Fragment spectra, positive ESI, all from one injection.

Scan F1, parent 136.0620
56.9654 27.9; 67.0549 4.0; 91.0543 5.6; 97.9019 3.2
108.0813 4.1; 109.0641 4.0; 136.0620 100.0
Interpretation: Ion formula C5H6N5+; adduct and structure open. Observed at 0.9 min.

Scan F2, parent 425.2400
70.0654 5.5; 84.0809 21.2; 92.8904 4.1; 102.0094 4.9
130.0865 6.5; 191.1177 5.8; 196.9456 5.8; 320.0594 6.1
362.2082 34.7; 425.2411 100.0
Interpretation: Ion formula C20H33N4O6+; adduct and structure open. This scan alone may not settle the call. Confidence 0.90. Observed at 0.5 min.
Fragment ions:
  70.0654 C4H8N+
  84.0809 C5H10N+
  130.0865 C6H12NO2+
  191.1177 C11H15N2O+
  362.2082 C19H28N3O4+ (loss of CH5NO2)
  425.2411 C20H33N4O6+ (precursor)

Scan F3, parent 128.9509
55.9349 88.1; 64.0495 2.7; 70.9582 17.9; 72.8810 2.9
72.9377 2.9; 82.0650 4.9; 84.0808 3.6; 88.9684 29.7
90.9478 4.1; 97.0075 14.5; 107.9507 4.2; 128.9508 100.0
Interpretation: Reads as inorganic or metal-containing ion. Confidence 0.80. Observed at 1.9 min.

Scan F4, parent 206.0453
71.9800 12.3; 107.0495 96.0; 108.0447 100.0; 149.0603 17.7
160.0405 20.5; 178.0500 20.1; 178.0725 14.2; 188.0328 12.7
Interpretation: Ion formula probably C10H8NO4+. Confidence 0.88. Observed at 0.6 min.
Fragment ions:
  107.0495 C7H7O+ (loss of C3HNO3)
  108.0447 C6H6NO+ (loss of C4H2O3)
  160.0405 C9H6NO2+ (loss of CH2O2)
  178.0500 C9H8NO3+ (loss of CO)
Chance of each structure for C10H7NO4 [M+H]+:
  xanthurenic acid, O=C(O)c1cc(O)c2cccc(O)c2n1, p=0.43
  other, p=0.57

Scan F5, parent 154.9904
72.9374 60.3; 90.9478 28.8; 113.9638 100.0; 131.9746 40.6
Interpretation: Reads as inorganic or metal-containing ion. Confidence 0.80. Observed at 2.0 min.

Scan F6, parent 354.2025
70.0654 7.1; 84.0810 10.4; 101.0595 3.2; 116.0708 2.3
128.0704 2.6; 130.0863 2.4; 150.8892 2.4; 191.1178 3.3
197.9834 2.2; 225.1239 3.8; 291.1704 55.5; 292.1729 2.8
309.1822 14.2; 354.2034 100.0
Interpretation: Ion formula probably C17H28N3O5+. Confidence 0.64. Observed at 0.5 min.
Fragment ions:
  70.0654 C4H8N+
  84.0810 C5H10N+
  101.0595 C5H9O2+
  116.0708 C5H10NO2+
  128.0704 C6H10NO2+
  130.0863 C6H12NO2+
  191.1178 C11H15N2O+
  225.1239 C11H17N2O3+
  291.1704 C16H23N2O3+ (loss of CH5NO2)
  309.1822 C16H25N2O4+ (loss of CH3NO)
  354.2034 C17H28N3O5+ (precursor)

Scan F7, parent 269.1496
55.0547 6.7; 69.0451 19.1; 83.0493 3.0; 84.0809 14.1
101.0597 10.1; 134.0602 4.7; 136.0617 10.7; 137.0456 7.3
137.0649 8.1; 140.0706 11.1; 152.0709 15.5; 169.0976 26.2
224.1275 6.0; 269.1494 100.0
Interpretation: Ion formula probably C13H21N2O4+. This ion alone may not settle the call. Confidence 0.70. Observed at 0.5 min.
Fragment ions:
  55.0547 C4H7+
  69.0451 C3H5N2+
  83.0493 C5H7O+
  84.0809 C5H10N+
  101.0597 C5H9O2+
  134.0602 C8H8NO+
  140.0706 C7H10NO2+
  152.0709 C8H10NO2+
  169.0976 C8H13N2O2+
  224.1275 C12H18NO3+ (loss of CH3NO)
  269.1494 C13H21N2O4+ (precursor)

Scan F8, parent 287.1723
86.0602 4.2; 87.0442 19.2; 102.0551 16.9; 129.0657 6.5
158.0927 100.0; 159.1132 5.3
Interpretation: By mass alone: 159.1132 C7H15N2O2+, 158.0927 C6H12N3O2+, 129.0657 C5H9N2O2+, 102.0551 C4H8NO2+, 87.0442 C4H7O2+. Candidate ion formulas, none certain: C12H23N4O4+, score 0.11. Observed at 0.6 min.

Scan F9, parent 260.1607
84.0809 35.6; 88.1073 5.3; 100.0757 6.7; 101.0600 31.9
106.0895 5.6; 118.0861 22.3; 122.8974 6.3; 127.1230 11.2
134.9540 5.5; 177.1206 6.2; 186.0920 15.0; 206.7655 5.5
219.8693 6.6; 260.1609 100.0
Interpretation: Ion C11H22N3O4+, likely [M+H]+ of C11H21N3O4; structure open. Confidence 0.71. Observed at 0.7 min.
Fragment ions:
  84.0809 C5H10N+
  100.0757 C5H10NO+
  101.0600 C5H9O2+
  118.0861 C5H12NO2+
  127.1230 C7H15N2+
  260.1609 C11H22N3O4+ (precursor)

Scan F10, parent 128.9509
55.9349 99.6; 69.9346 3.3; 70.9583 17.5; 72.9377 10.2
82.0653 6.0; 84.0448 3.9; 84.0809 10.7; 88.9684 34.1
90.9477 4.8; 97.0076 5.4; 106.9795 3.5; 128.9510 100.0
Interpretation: Reads as inorganic or metal-containing ion. Confidence 0.80. Observed at 0.8 min.

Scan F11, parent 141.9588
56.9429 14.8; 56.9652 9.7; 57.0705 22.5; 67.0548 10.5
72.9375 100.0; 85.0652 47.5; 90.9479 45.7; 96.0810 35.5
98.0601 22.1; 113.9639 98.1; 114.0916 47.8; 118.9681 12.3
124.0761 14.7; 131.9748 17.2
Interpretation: Likely iron adduct ion: FeC3H4NO2+. Confidence 0.90. Observed at 0.5 min.

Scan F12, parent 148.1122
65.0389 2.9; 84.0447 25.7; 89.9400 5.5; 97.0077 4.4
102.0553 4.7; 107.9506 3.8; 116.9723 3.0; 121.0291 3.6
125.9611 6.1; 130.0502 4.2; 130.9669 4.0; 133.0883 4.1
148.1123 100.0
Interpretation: Ion formula probably C10H14N+. Possibly formed in the source. Observed at 0.7 min.

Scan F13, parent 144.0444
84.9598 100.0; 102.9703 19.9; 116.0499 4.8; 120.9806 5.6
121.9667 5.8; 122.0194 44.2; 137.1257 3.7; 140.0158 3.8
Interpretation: Ion formula probably C9H6NO+. This scan alone may not settle the call. Much of the strong signal is not assigned to this ion. Observed at 1.5 min.

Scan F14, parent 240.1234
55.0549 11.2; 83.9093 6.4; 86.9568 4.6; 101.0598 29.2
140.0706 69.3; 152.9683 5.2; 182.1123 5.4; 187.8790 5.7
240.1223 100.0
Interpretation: Ion formula probably C12H18NO4+. Confidence 0.58. Observed at 1.0 min.
Fragment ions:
  55.0549 C4H7+
  101.0598 C5H9O2+
  140.0706 C7H10NO2+
  240.1223 C12H18NO4+ (precursor)

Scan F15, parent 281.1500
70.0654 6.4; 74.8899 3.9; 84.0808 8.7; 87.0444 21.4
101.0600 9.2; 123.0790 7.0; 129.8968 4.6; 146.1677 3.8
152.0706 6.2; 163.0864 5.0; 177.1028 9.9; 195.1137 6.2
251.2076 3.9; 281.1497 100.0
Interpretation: Ion formula C14H21N2O4+; adduct and structure open. This scan alone may not settle the call. Confidence 0.91. Observed at 0.5 min.
Fragment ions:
  70.0654 C4H8N+
  84.0808 C5H10N+
  87.0444 C4H7O2+
  101.0600 C5H9O2+
  152.0706 C8H10NO2+
  163.0864 C9H11N2O+
  177.1028 C10H13N2O+
  195.1137 C10H15N2O2+ (loss of C4H6O2)
  281.1497 C14H21N2O4+ (precursor)
Chance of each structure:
  C[N+](C)(C)CC(=O)NC(Cc1ccc(O)cc1)C(=O)O as [M]+, p=0.30
  Val-Tyr, CC(C)C(N)C(=O)NC(Cc1ccc(O)cc1)C(=O)O as [M+H]+, p=0.08
  other, p=0.62

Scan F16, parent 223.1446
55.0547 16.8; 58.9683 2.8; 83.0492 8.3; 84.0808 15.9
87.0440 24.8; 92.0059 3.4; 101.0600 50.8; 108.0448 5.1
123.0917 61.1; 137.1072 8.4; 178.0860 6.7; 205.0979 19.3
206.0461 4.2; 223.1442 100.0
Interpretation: Ion formula probably C12H19N2O2+. This scan alone may not settle the call. Confidence 0.80. Observed at 0.5 min.
Fragment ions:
  55.0547 C4H7+
  83.0492 C5H7O+
  84.0808 C5H10N+
  87.0440 C4H7O2+
  101.0600 C5H9O2+
  108.0448 C6H6NO+
  123.0917 C7H11N2+
  137.1072 C8H13N2+ (loss of C4H6O2)
  178.0860 C10H12NO2+ (loss of C2H7N)
  223.1442 C12H19N2O2+ (precursor)

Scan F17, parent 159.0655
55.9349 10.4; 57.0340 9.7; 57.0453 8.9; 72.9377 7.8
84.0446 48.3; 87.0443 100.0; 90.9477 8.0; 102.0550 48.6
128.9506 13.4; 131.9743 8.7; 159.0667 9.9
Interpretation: Ion formula probably C7H11O4+. This spectrum alone may not be enough to confirm it. Much of the strong signal is not assigned to this ion. Observed at 0.7 min.

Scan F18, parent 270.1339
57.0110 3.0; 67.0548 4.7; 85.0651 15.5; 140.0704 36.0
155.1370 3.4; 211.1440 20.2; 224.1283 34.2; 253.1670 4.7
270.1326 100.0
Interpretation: Ion formula probably C13H20NO5+. Confidence 0.82. Observed at 0.7 min.
Fragment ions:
  67.0548 C5H7+
  85.0651 C5H9O+
  140.0704 C7H10NO2+
  224.1283 C12H18NO3+ (loss of CH2O2)
  270.1326 C13H20NO5+ (precursor)

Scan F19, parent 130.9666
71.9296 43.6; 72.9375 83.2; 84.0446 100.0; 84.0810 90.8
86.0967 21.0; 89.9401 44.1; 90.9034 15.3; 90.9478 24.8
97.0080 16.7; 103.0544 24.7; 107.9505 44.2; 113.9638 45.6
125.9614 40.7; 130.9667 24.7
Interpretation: Reads as inorganic or metal-containing ion. Confidence 0.80. Observed at 0.6 min.

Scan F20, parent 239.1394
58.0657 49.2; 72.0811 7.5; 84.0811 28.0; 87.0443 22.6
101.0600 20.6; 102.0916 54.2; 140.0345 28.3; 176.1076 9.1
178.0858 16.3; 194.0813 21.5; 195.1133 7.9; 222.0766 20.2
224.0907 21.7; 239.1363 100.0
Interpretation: Mass differences fit C2H7N to 194.0813. By mass alone: 140.0345 C6H6NO3+, 102.0916 C5H12NO+, 101.0600 C5H9O2+, 87.0443 C4H7O2+, 84.0811 C5H10N+, 72.0811 C4H10N+, 58.0657 C3H8N+. Commonly read as 84.0811 (lysine or pipecolate immonium), though other structures fit. Candidate ion formulas, none certain: C12H19N2O3+, score 0.31. Observed at 0.5 min.

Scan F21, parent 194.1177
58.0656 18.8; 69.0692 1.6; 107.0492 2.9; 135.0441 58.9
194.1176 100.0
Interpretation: Tentatively (4-carboxyphenyl)methyl-trimethylazanium, C[N+](C)(C)Cc1ccc(C(=O)O)cc1 (C11H16NO2, [M]+). Confidence 0.58. Observed at 1.6 min.
Fragment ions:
  58.0656 C3H8N+
  107.0492 C7H7O+ (loss of C4H9NO)
  135.0441 C8H7O2+ (loss of C3H9N)
  194.1176 C11H16NO2+ (precursor)
Chance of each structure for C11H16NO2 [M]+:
  (4-carboxyphenyl)methyl-trimethylazanium, C[N+](C)(C)Cc1ccc(C(=O)O)cc1, p=0.58
  (3-carboxyphenyl)methyl-trimethylazanium, C[N+](C)(C)Cc1cccc(C(=O)O)c1, p=0.06
  other, p=0.36

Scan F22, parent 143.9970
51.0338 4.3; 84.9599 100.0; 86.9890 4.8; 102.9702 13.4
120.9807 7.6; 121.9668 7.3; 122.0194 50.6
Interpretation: Reads as inorganic or metal-containing ion. Confidence 0.80. Observed at 2.0 min.

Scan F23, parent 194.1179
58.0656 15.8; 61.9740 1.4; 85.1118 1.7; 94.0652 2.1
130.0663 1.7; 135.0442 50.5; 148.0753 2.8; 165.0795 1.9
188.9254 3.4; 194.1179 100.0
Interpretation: Tentatively (4-carboxyphenyl)methyl-trimethylazanium, C[N+](C)(C)Cc1ccc(C(=O)O)cc1 (C11H16NO2, [M]+). Confidence 0.56. Observed at 0.6 min.
Fragment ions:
  58.0656 C3H8N+
  94.0652 C6H8N+
  135.0442 C8H7O2+ (loss of C3H9N)
  148.0753 C9H10NO+ (loss of C2H6O)
  194.1179 C11H16NO2+ (precursor)
Chance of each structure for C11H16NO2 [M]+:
  (4-carboxyphenyl)methyl-trimethylazanium, C[N+](C)(C)Cc1ccc(C(=O)O)cc1, p=0.56
  (3-carboxyphenyl)methyl-trimethylazanium, C[N+](C)(C)Cc1cccc(C(=O)O)c1, p=0.06
  other, p=0.38

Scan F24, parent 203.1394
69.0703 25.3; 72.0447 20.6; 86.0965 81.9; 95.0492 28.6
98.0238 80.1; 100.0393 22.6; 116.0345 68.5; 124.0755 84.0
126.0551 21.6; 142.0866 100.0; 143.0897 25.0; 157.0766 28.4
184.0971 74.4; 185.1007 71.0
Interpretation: Ion C9H19N2O3+, likely [M+H]+ of C9H18N2O3; structure open. This scan alone may not settle the call. Confidence 0.73. Observed at 0.5 min.
Fragment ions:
  69.0703 C5H9+
  72.0447 C3H6NO+
  86.0965 C5H12N+
  95.0492 C6H7O+
  98.0238 C4H4NO2+
  100.0393 C4H6NO2+
  116.0345 C4H6NO3+ (loss of C5H13N)
  124.0755 C7H10NO+ (loss of C2H9NO2)
  126.0551 C6H8NO2+ (loss of C3H11NO)
  142.0866 C7H12NO2+ (loss of C2H7NO)
Chance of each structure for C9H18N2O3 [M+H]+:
  H-Beta-Ala-Leu-OH, CC(C)CC(NC(=O)CCN)C(=O)O, p=0.05
  Ala-Leu, CC(C)CC(NC(=O)C(C)N)C(=O)O, p=0.04
  2-(3-aminopropanoylamino)-3-methylpentanoic acid, CCC(C)C(NC(=O)CCN)C(=O)O, p=0.04
  Ala-Ile, CCC(C)C(NC(=O)C(C)N)C(=O)O, p=0.03
  other, p=0.84

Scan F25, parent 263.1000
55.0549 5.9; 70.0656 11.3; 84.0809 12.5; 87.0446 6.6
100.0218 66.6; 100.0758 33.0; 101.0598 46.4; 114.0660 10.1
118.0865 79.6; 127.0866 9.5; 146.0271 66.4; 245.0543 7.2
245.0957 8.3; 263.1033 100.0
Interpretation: By mass alone: 127.0866 C6H11N2O+, 118.0865 C5H12NO2+, 114.0660 C4H8N3O+, 101.0598 C5H9O2+, 100.0758 C5H10NO+, 87.0446 C4H7O2+, 84.0809 C5H10N+, 70.0656 C4H8N+, 55.0549 C4H7+. Commonly read as 84.0809 (lysine or pipecolate immonium), though other structures fit. Observed at 0.4 min.

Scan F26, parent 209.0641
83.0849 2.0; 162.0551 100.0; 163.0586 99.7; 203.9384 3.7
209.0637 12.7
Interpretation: Ion formula C10H10NO4+; adduct and structure open. The selected precursor is its M+1 isotope peak. Confidence 0.94. Observed at 1.6 min.

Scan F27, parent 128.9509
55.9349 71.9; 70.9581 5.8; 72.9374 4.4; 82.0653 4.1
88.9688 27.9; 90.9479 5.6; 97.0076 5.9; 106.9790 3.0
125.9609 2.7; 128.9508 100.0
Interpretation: Reads as inorganic or metal-containing ion. Confidence 0.80. Observed at 1.3 min.

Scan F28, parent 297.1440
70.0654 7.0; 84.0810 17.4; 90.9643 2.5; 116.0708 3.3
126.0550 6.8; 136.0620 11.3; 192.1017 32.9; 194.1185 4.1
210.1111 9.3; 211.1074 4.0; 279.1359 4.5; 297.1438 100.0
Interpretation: Ion formula probably C14H21N2O5+. Class: Carboxylic acids and derivatives. This scan alone may not settle the call. Confidence 0.85. Observed at 0.5 min.
Fragment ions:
  70.0654 C4H8N+
  84.0810 C5H10N+
  116.0708 C5H10NO2+
  126.0550 C6H8NO2+
  192.1017 C11H14NO2+
  194.1185 C11H16NO2+
  211.1074 C10H15N2O3+ (loss of C4H6O2)
  297.1438 C14H21N2O5+ (precursor)

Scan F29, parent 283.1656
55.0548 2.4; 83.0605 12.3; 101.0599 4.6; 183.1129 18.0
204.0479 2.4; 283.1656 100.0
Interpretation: Ion formula probably C14H23N2O4+. Confidence 0.62. Observed at 1.0 min.
Fragment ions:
  55.0548 C4H7+
  83.0605 C4H7N2+
  101.0599 C5H9O2+
  183.1129 C9H15N2O2+
  283.1656 C14H23N2O4+ (precursor)
Chance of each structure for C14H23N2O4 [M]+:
  Cc1n(CCCCC(=O)O)cc[n+]1CCCCC(=O)O (in silico), p=0.16
  other, p=0.84

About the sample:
Species: Mus musculus
Mass spectrometer: Q Exactive
Study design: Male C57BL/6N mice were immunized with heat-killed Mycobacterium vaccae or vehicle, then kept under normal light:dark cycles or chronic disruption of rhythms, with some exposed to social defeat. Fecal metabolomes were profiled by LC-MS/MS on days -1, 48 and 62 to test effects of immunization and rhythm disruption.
Strain: C57BL/6N
Method: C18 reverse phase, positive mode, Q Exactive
Setting: chronic disruption of rhythms
Time: day 62
Social defeat: SD
Treatment: vehicle (borate-buffered saline)
Material: feces
Latitude and longitude as deposited: 40.10 N, 107.25 W
Data set: ONR Primary - Stool
Accession: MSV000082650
